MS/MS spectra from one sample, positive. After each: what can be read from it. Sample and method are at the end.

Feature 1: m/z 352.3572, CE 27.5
352.357 (100, C23H46NO+ (precursor)), 86.097 (27, C5H12N+), 118.086 (6), 69.071 (4, C5H9+), 79.055 (3, C6H7+), 222.096 (3), 109.076 (2), 54.974 (2), 108.096 (2), 110.866 (2)
ID: Ion formula probably C23H46NO+.

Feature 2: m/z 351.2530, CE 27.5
259.206 (100, C18H27O+), 351.253 (74, C21H35O4+ (precursor)), 93.071 (66, C7H9+), 119.086 (65, C9H11+), 105.070 (63, C8H9+), 91.055 (57, C7H7+), 133.101 (56, C10H13+), 79.055 (51, C6H7+), 147.117 (44, C11H15+), 81.071 (42, C6H9+), 107.086 (42, C8H11+), 127.039 (40, C6H7O3+), 67.055 (38, C5H7+), 161.133 (37, C12H17+), 241.195 (36, C18H25+), 121.102 (36, C9H13+), 135.117 (34, C10H15+), 95.086 (30, C7H11+)
ID: Likely formula C21H34O4 ([M+H]+, ion C21H35O4+).

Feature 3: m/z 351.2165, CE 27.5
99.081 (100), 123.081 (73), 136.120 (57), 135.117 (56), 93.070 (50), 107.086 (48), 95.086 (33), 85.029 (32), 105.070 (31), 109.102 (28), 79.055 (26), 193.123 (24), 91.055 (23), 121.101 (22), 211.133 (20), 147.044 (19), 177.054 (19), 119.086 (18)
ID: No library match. No formula scored well. Fragments with one fitting formula: 135.117 C10H15+, 123.081 C8H11O+, 121.101 C9H13+, 119.086 C9H11+, 109.102 C8H13+, 107.086 C8H11+, 105.070 C8H9+, 99.081 C6H11O+, 95.086 C7H11+, 93.070 C7H9+, 91.055 C7H7+, 85.029 C4H5O2+, 79.055 C6H7+. Possible markers: 91.055 (benzyl or tropylium).

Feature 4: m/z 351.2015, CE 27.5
248.110 (100), 171.138 (48, C10H19O2+), 153.127 (28, C10H17O+), 177.055 (23, C10H9O3+), 172.952 (22), 309.078 (20), 141.127 (19, C9H17O+), 85.065 (17, C5H9O+), 163.045 (16), 145.028 (16, C9H5O2+), 190.963 (15), 71.050 (12, C4H7O+), 81.070 (12, C6H9+), 135.117 (10, C10H15+), 327.088 (9), 291.066 (9), 230.100 (9), 154.941 (7)
ID: Likely formula C16H30O8 ([M+H]+, ion C16H31O8+).

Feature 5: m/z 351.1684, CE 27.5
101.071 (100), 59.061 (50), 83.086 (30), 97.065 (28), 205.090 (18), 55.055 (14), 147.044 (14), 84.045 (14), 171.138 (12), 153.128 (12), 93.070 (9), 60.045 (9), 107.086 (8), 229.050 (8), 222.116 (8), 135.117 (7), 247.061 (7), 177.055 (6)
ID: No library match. No formula scored well. Fragments with one fitting formula: 153.128 C10H17O+, 135.117 C10H15+, 107.086 C8H11+, 101.071 C4H9N2O+, 97.065 C6H9O+, 93.070 C7H9+, 84.045 C4H6NO+, 83.086 C6H11+.

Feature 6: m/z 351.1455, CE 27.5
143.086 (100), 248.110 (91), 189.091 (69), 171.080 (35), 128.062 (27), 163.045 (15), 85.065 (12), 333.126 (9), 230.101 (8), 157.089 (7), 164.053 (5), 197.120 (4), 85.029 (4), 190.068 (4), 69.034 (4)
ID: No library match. No formula scored well. Fragments with one fitting formula: 143.086 C11H11+, 85.065 C5H9O+.

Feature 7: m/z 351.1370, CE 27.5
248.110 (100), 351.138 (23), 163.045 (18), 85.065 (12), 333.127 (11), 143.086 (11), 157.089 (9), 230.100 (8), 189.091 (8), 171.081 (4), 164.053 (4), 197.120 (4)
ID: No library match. Formula candidates: C17H23N2O4S+ (91% of fragment height). If right, neutral C17H22N2O4S, [M+H]+. Assuming C17H23N2O4S+: main product ions: 333.127 C17H21N2O3S+, 248.110 C14H18NOS+, 230.100 C14H16NS+, 189.091 C12H13O2+, 171.081 C12H11O+, 164.053 C9H10NS+, 143.086 C11H11+, 85.065 C5H9O+. Losses from the precursor: H2O to 333.127.

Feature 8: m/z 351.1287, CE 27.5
83.050 (100, C5H7O+), 55.055 (29, C4H7+), 101.071 (27), 157.086 (23, C8H13O3+), 175.097 (22, C8H15O4+), 59.061 (11), 141.018 (9, C6H5O4+), 177.055 (9, C10H9O3+), 85.029 (8, C4H5O2+), 97.065 (6, C6H9O+), 147.044 (5, C9H7O2+), 70.066 (5), 84.045 (5), 95.013 (4, C5H3O2+), 145.029 (4, C9H5O2+), 86.097 (4), 120.081 (4), 93.071 (4)
ID: Likely formula C14H22O10 ([M+H]+, ion C14H23O10+).

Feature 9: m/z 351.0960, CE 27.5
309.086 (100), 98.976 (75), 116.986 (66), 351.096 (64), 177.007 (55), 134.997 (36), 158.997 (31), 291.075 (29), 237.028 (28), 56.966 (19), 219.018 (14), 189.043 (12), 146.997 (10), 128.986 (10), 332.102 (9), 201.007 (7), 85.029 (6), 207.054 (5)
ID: Likely calcium adduct ion: CaC12H23O9+.

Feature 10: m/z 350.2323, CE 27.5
315.195 (100, C20H27O3+), 59.050 (45, C3H7O+), 105.070 (37, C8H9+), 159.117 (36, C12H15+), 255.175 (35, C18H23O+), 213.164 (28, C16H21+), 91.055 (26, C7H7+), 145.102 (26, C11H13+), 157.101 (25, C12H13+), 84.045 (23), 333.197 (23), 171.117 (23, C13H15+), 119.086 (23, C9H11+), 297.186 (22, C20H25O2+), 211.149 (22), 79.055 (21, C6H7+), 188.092 (21, C8H14NO4+), 81.070 (21, C6H9+)
ID: Ion formula probably C20H32NO4+.

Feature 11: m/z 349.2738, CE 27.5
179.143 (100, C12H19O+), 349.274 (89, C22H37O3+ (precursor)), 123.081 (23, C8H11O+), 109.065 (17, C7H9O+), 81.071 (7, C6H9+), 95.086 (6, C7H11+), 57.071 (5, C4H9+), 107.086 (4, C8H11+), 93.071 (4, C7H9+), 121.101 (4), 105.070 (4), 109.101 (4), 119.086 (4), 69.071 (3), 135.080 (3)
ID: [M+H]+ of C22H36O3; a weak lead is 12,15-Epoxy-13,14-dimethyleicosa-10,12,14-trienoic acid, CCCCCc1oc(C=CCCCCCCCCC(=O)O)c(C)c1C or something close to it. Class: Fatty Acyls.
Structure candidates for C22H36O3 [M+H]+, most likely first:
- 12,15-Epoxy-13,14-dimethyleicosa-10,12,14-trienoic acid, CCCCCc1oc(C=CCCCCCCCCC(=O)O)c(C)c1C (0.55)
- not listed (0.45)

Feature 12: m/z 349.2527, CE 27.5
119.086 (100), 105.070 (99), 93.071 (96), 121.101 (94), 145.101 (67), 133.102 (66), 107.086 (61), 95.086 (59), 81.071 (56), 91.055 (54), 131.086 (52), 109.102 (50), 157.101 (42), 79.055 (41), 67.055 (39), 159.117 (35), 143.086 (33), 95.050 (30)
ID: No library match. Formula candidates: C25H33O+ (92% of fragment height). Assuming C25H33O+: fragment formulas: 159.117 C12H15+, 157.101 C12H13+, 145.101 C11H13+, 143.086 C11H11+, 133.102 C10H13+, 131.086 C10H11+, 121.101 C9H13+, 119.086 C9H11+, 109.102 C8H13+, 107.086 C8H11+, 105.070 C8H9+, 95.086 C7H11+, 95.050 C6H7O+, 93.071 C7H9+, 91.055 C7H7+, 81.071 C6H9+, 79.055 C6H7+, 67.055 C5H7+.

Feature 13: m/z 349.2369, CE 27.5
328.196 (100), 79.055 (96, C6H7+), 107.086 (73, C8H11+), 349.238 (71, C21H33O4+ (precursor)), 67.055 (62, C5H7+), 93.070 (61, C7H9+), 275.201 (60, C18H27O2+), 81.071 (58, C6H9+), 55.055 (56, C4H7+), 149.096 (55, C10H13O+), 91.055 (52, C7H7+), 105.070 (52, C8H9+), 328.697 (52), 133.101 (37, C10H13+), 109.102 (35, C8H13+), 83.050 (32, C5H7O+), 119.086 (31, C9H11+), 95.086 (30, C7H11+)
ID: Composition C21H33O4+; not identified further.

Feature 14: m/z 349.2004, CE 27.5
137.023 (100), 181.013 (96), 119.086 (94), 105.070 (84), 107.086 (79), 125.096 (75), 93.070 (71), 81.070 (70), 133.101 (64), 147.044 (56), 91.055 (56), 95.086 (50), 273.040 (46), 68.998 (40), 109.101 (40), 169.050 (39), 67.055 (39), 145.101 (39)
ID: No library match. No formula scored well. Fragments with one fitting formula: 145.101 C11H13+, 133.101 C10H13+, 125.096 C8H13O+, 119.086 C9H11+, 109.101 C8H13+, 107.086 C8H11+, 105.070 C8H9+, 95.086 C7H11+, 93.070 C7H9+, 91.055 C7H7+, 81.070 C6H9+, 67.055 C5H7+. Possible markers: 91.055 (benzyl or tropylium).

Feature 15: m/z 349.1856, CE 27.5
169.122 (100, C10H17O2+), 85.029 (81, C4H5O2+), 81.071 (81, C6H9+), 151.112 (49, C10H15O+), 123.117 (40, C9H15+), 71.050 (38, C4H7O+), 187.133 (31, C10H19O3+), 97.029 (27, C5H5O2+), 69.034 (27, C4H5O+), 109.102 (21, C8H13+), 107.086 (18, C8H11+), 127.039 (14, C6H7O3+), 228.084 (13), 79.055 (11, C6H7+), 81.034 (11, C5H5O+), 69.071 (11, C5H9+), 97.065 (11, C6H9O+), 61.029 (11, C2H5O2+)
ID: Likely formula C16H28O8 ([M+H]+, ion C16H29O8+).

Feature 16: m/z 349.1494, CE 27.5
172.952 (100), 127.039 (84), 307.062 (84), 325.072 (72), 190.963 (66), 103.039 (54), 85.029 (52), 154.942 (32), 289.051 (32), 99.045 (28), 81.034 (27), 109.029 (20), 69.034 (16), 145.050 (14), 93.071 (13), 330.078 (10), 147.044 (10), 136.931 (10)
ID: Ion formula probably C15H25O9+. Some main peaks are unassigned, so the spectrum may be mixed.

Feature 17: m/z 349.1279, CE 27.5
187.076 (100, C12H11O2+), 289.029 (11), 141.070 (9, C11H9+), 125.096 (8, C8H13O+), 81.071 (7, C6H9+), 188.925 (6), 147.044 (5, C9H7O2+), 119.086 (4, C9H11+), 85.029 (4, C4H5O2+), 93.070 (4), 95.086 (4), 107.086 (4), 188.079 (4)
ID: Likely formula C18H20O7 ([M+H]+, ion C18H21O7+).

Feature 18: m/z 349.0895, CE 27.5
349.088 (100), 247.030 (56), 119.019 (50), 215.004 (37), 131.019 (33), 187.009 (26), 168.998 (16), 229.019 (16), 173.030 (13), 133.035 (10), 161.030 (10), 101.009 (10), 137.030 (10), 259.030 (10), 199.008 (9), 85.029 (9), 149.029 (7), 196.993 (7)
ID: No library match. No formula scored well. Fragments with one fitting formula: 85.029 C4H5O2+.

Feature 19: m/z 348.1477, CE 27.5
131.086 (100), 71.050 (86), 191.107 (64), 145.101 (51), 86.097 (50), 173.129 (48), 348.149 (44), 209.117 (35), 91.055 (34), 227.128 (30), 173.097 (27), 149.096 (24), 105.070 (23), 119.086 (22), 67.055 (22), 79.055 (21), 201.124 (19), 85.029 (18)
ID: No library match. No formula scored well. Fragments with one fitting formula: 149.096 C10H13O+, 145.101 C11H13+, 131.086 C10H11+, 119.086 C9H11+, 105.070 C8H9+, 91.055 C7H7+, 86.097 C5H12N+, 85.029 C4H5O2+, 79.055 C6H7+. Possible markers: 91.055 (benzyl or tropylium), 86.097 (leucine or isoleucine immonium).

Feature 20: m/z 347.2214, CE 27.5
347.221 (100, C21H31O4+ (precursor)), 329.211 (77), 315.195 (76), 301.216 (73, C20H29O2+), 95.086 (61, C7H11+), 297.185 (60, C20H25O2+), 119.086 (60, C9H11+), 133.101 (59, C10H13+), 203.179 (59, C15H23+), 287.200 (51), 107.086 (49, C8H11+), 269.190 (46, C19H25O+), 93.070 (45, C7H9+), 241.195 (44, C18H25+), 121.102 (43, C9H13+), 147.117 (41, C11H15+), 145.101 (39, C11H13+), 105.070 (37, C8H9+)
ID: Composition C21H31O4+; not identified further.

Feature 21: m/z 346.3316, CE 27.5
346.332 (100, C20H44NO3+ (precursor)), 284.295 (36, C18H38NO+), 88.076 (17, C4H10NO+), 70.066 (14, C4H8N+), 102.092 (11, C5H12NO+), 57.071 (6, C4H9+), 71.086 (3, C5H11+), 328.321 (3, C20H42NO2+), 285.298 (2), 72.082 (1, C4H10N+), 120.081 (1), 58.066 (1)
ID: [M+H]+ of C20H43NO3; a weak lead is 2-[2-(2-hydroxyethoxy)ethyl-tetradecylamino]ethanol, CCCCCCCCCCCCCCN(CCO)CCOCCO or something close to it.
Structure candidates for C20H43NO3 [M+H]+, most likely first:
- 2-[2-(2-hydroxyethoxy)ethyl-tetradecylamino]ethanol, CCCCCCCCCCCCCCN(CCO)CCOCCO (0.54)
- not listed (0.46)

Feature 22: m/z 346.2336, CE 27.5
86.097 (100, C5H12N+), 199.181 (27, C11H23N2O+), 227.176 (13, C12H23N2O2+), 127.039 (7, C6H7O3+), 69.071 (5, C5H9+), 72.082 (4), 328.224 (3)
ID: [M+H]+ of C16H31N3O5; a weak lead is Leu-Leu-Thr, CC(C)CC(N)C(=O)NC(CC(C)C)C(=O)NC(C(=O)O)C(C)O or something close to it. Class: Polypeptides.

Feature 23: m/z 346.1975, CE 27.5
72.082 (100, C4H10N+), 86.097 (81, C5H12N+), 187.108 (39, C8H15N2O3+), 215.103 (34, C9H15N2O4+), 107.050 (33, C7H7O+), 104.071 (24, C4H10NO2+), 149.060 (22, C9H9O2+), 131.086 (19, C10H11+), 84.045 (17, C4H6NO+), 132.102 (14, C6H14NO2+), 55.055 (14, C4H7+), 85.029 (13, C4H5O2+), 215.139 (13, C10H19N2O3+), 201.123 (13, C9H17N2O3+), 247.129 (11, C10H19N2O5+), 91.055 (9, C7H7+), 88.040 (9, C3H6NO2+), 142.086 (8, C7H12NO2+)
ID: Likely formula C15H27N3O6 ([M+H]+, ion C15H28N3O6+).
Structure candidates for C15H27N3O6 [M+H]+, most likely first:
- Val-Asp-Leu, CC(C)CC(NC(=O)C(CC(=O)O)NC(=O)C(N)C(C)C)C(=O)O (0.10)
- Val-Asp-Ile, CCC(C)C(NC(=O)C(CC(=O)O)NC(=O)C(N)C(C)C)C(=O)O (0.06)
- Leu-Asp-Val, CC(C)CC(N)C(=O)NC(CC(=O)O)C(=O)NC(C(=O)O)C(C)C (0.05)
- Asp-Val-Ile, CCC(C)C(NC(=O)C(NC(=O)C(N)CC(=O)O)C(C)C)C(=O)O (0.05)
- not listed (0.74)

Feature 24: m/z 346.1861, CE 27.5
91.055 (100, C7H7+), 149.096 (71, C10H13O+), 131.086 (51, C10H11+), 329.113 (31), 85.029 (28, C4H5O2+), 311.102 (22), 86.097 (20), 98.976 (10), 215.139 (10), 187.144 (10), 283.108 (9), 105.070 (9, C8H9+), 97.029 (7, C5H5O2+), 71.050 (7, C4H7O+), 116.986 (7), 69.034 (6, C4H5O+), 74.061 (6), 303.049 (6)
ID: Likely formula C16H24O7 ([M+NH4]+, ion C16H28NO7+).
Structure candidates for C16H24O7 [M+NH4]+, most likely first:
- 1-phenyl-2,3-butanediol 3-O-beta-d-glucopyranoside, CC(OC1OC(CO)C(O)C(O)C1O)C(O)Cc1ccccc1 (0.05)
- Xylaroside B, CCCc1cccc(OC2OC(CO)C(O)C(O)C2O)c1CO (0.04)
- CC(O)C(Cc1ccccc1)OC1OC(CO)C(O)C(O)C1O (0.03)
- not listed (0.88)

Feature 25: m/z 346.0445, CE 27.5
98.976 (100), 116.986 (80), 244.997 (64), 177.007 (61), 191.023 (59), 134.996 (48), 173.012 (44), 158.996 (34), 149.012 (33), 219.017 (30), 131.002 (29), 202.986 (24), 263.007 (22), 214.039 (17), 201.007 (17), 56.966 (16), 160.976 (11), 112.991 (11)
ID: Likely metal adduct ion.

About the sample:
Source given for the study: Solidago canadensis
Acquired on: Q Exactive
Project: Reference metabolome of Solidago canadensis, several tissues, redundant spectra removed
